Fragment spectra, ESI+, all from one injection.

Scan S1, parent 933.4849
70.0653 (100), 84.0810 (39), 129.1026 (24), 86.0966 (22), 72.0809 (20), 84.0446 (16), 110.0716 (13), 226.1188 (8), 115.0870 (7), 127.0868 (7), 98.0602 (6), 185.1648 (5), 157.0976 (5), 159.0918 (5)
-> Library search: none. No confident formula. Fragments with one fitting formula: 115.0870 C5H11N2O+, 86.0966 C5H12N+, 84.0810 C5H10N+, 84.0446 C4H6NO+, 72.0809 C4H10N+, 70.0653 C4H8N+. Possible markers: 86.0966 (leucine or isoleucine immonium), 84.0810 (lysine or pipecolate immonium), 84.0446 (glutamate or glutamine fragment). Elutes at 224 s.

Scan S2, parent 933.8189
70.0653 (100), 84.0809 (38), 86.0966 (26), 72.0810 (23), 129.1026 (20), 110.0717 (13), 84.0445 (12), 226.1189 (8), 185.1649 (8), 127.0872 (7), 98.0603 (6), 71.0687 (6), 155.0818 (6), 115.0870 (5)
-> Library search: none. No confident formula. Fragments with one fitting formula: 127.0872 C6H11N2O+, 115.0870 C5H11N2O+, 86.0966 C5H12N+, 84.0809 C5H10N+, 84.0445 C4H6NO+, 72.0810 C4H10N+, 70.0653 C4H8N+. Possible markers: 86.0966 (leucine or isoleucine immonium), 84.0809 (lysine or pipecolate immonium), 70.0653 (proline immonium). Elutes at 224 s.

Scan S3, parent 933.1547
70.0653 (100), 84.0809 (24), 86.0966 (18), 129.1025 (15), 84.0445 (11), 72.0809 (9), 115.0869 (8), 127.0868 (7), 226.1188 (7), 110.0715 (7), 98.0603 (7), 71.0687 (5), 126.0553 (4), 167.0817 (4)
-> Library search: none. No confident formula. Fragments with one fitting formula: 115.0869 C5H11N2O+, 86.0966 C5H12N+, 84.0809 C5H10N+, 84.0445 C4H6NO+, 72.0809 C4H10N+, 70.0653 C4H8N+. Possible markers: 86.0966 (leucine or isoleucine immonium), 84.0809 (lysine or pipecolate immonium), 70.0653 (proline immonium). Elutes at 224 s.

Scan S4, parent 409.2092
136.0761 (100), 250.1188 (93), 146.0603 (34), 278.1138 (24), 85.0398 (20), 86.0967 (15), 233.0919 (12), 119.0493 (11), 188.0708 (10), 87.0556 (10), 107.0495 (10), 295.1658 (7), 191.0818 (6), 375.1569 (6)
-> Tentatively Asn-Tyr-Ile, CCC(C)C(NC(=O)C(Cc1ccc(O)cc1)NC(=O)C(N)CC(N)=O)C(=O)O or a related isomer (C19H28N4O6, [M+H]+). (p = 0.52). Elutes at 227 s.
Peaks:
85.0398 C3H5N2O+
86.0967 C5H12N+
87.0556 C3H7N2O+
107.0495 C7H7O+
119.0493 C8H7O+
136.0761 C8H10NO+
146.0603 C9H8NO+
188.0708 C11H10NO2+
191.0818 C10H11N2O2+
233.0919 C12H13N2O3+
250.1188 C12H16N3O3+
278.1138 C13H16N3O4+
295.1658 C15H23N2O4+
Candidates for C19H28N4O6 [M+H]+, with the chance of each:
0.07 Asn-Tyr-Leu, CC(C)CC(NC(=O)C(Cc1ccc(O)cc1)NC(=O)C(N)CC(N)=O)C(=O)O
0.04 Asn-Tyr-Ile, CCC(C)C(NC(=O)C(Cc1ccc(O)cc1)NC(=O)C(N)CC(N)=O)C(=O)O
0.89 none of these

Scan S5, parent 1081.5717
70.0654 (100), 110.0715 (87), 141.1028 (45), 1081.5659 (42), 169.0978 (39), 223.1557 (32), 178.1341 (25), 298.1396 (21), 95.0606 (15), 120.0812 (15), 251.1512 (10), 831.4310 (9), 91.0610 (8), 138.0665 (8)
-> Ion C54H78N10NaO12+, likely [2M+Na]+ of C27H39N5O6; structure open. This ion alone may not settle the call. (p = 0.80). Elutes at 255 s.
Peaks:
70.0654 C4H8N+
95.0606 C5H7N2+
110.0715 C5H8N3+
120.0812 C8H10N+
138.0665 C6H8N3O+
141.1028 C7H13N2O+
169.0978 C8H13N2O2+
178.1341 C10H16N3+
1081.5659 C54H78N10NaO12+ (precursor)

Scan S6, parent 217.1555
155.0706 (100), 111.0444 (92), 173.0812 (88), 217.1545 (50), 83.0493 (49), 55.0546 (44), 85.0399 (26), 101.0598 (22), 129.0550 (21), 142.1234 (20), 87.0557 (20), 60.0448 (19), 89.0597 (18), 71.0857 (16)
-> Ion formula probably C10H21N2O3+. This spectrum alone may not be enough to confirm it. (p = 0.79). Elutes at 264 s.
Peaks:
55.0546 C4H7+
60.0448 C2H6NO+
71.0857 C5H11+
83.0493 C5H7O+
85.0399 C3H5N2O+
87.0557 C3H7N2O+
89.0597 C4H9O2+
101.0598 C5H9O2+
111.0444 C6H7O2+
129.0550 C6H9O3+ (C4H12N2 lost)
142.1234 C8H16NO+ (C2H5NO2 lost)
217.1545 C10H21N2O3+ (precursor)

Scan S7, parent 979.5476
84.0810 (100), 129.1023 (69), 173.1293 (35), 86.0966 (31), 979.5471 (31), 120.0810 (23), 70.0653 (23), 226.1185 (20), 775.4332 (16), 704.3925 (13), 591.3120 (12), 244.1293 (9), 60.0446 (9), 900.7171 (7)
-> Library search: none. No confident formula. Fragments with one fitting formula: 120.0810 C8H10N+, 86.0966 C5H12N+, 84.0810 C5H10N+, 70.0653 C4H8N+, 60.0446 C2H6NO+. Possible markers: 120.0810 (phenylalanine immonium), 86.0966 (leucine or isoleucine immonium), 84.0810 (lysine or pipecolate immonium). Elutes at 268 s.

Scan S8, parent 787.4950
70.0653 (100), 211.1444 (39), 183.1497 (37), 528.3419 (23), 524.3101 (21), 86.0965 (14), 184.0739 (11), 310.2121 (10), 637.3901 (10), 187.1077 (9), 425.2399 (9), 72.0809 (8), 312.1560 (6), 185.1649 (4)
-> Ion formula probably C36H67N8O11+. (p = 0.74). Elutes at 271 s.
Peaks:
70.0653 C4H8N+
72.0809 C4H10N+
86.0965 C5H12N+
183.1497 C10H19N2O+
187.1077 C8H15N2O3+
211.1444 C11H19N2O2+

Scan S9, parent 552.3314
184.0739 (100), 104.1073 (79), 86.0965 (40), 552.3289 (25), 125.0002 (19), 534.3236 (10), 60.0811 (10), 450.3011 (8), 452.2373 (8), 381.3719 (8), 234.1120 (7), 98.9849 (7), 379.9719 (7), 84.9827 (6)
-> A weak lead: LPC 18:2;O2, C26H50NO9P, [M+H]+. (p = 0.89). Elutes at 345 s.
Peaks:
60.0811 C3H10N+
86.0965 C5H12N+
98.9849 H4O4P+
104.1073 C5H14NO+
125.0002 C2H6O4P+
184.0739 C5H15NO4P+
234.1120 C13H16NO3+
381.3719 C25H49O2+
450.3011 C22H45NO6P+
552.3289 C26H51NO9P+ (precursor)

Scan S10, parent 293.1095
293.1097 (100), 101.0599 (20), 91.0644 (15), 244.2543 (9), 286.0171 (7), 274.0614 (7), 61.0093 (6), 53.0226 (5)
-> Ion formula probably C19H18OP+. This scan alone may not settle the call. Elutes at 362 s.

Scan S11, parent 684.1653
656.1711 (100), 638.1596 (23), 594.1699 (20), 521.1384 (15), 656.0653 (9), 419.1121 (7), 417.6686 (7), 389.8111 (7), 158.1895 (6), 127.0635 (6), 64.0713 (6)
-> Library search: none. Ranked ion formulas (unconfirmed): C43H26NO8+ (68% of fragment height). Losses from the precursor: CO to 656.1711, CH2O2 to 638.1596. Elutes at 370 s.

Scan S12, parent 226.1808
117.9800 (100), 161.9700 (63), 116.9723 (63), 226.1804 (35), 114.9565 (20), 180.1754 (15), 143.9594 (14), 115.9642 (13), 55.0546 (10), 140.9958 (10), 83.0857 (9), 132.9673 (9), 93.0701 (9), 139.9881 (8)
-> Ion formula probably C13H24NO2+. This spectrum alone may not be enough to confirm it. Some main peaks are unassigned, so the spectrum may be mixed. Elutes at 378 s.

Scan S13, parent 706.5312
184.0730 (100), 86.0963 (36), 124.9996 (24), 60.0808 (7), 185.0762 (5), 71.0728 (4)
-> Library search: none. No confident formula. Fragments with one fitting formula: 86.0963 C5H12N+, 60.0808 C3H10N+. Elutes at 472 s.

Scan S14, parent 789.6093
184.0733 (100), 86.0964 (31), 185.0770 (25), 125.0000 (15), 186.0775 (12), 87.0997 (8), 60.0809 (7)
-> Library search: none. No confident formula. Fragments with one fitting formula: 86.0964 C5H12N+, 60.0809 C3H10N+. Elutes at 524 s.

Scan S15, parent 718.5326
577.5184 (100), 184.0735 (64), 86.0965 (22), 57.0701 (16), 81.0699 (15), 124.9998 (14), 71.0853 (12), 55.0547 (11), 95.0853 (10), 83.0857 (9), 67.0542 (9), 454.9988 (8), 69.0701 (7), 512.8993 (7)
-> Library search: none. No confident formula. Fragments with one fitting formula: 95.0853 C7H11+, 86.0965 C5H12N+, 83.0857 C6H11+, 81.0699 C6H9+, 71.0853 C5H11+, 69.0701 C5H9+, 67.0542 C5H7+, 57.0701 C4H9+, 55.0547 C4H7+. Elutes at 534 s.

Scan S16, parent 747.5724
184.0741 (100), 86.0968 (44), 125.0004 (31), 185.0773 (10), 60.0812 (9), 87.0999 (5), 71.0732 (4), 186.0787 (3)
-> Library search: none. No confident formula. Fragments with one fitting formula: 86.0968 C5H12N+, 60.0812 C3H10N+. Elutes at 550 s.

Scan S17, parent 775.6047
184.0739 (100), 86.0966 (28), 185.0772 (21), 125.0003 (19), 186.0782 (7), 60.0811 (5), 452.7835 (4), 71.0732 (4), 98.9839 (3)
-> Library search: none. No confident formula. Fragments with one fitting formula: 86.0966 C5H12N+, 60.0811 C3H10N+. Elutes at 575 s.

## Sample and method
Organism or sample type: Homo sapiens
Acquired on: Q Exactive
This injection: clinical group: cystic fibrosis; treatment: before Trikafta
Data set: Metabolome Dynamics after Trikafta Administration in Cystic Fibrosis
